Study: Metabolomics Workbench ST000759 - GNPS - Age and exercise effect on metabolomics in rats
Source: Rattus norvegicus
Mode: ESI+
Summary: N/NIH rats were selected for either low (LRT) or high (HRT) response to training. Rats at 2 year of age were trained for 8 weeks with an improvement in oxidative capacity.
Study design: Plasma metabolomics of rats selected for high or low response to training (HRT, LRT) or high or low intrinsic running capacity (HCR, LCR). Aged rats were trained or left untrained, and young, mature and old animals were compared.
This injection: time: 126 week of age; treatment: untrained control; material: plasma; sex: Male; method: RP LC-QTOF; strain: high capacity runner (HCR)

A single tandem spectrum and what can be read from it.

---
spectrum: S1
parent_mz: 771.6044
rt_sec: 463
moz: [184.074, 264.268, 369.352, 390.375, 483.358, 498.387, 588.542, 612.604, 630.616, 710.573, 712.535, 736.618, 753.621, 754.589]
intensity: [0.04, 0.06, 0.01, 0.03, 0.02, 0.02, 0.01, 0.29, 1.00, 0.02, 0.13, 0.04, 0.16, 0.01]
ann: [null, "C18H34N+", null, null, null, null, null, null, "C42H80NO2+", null, null, null, null, null]
Assignment: Ion formula probably C43H84N2O7P+. Another ion of the same compound would help confirm this.
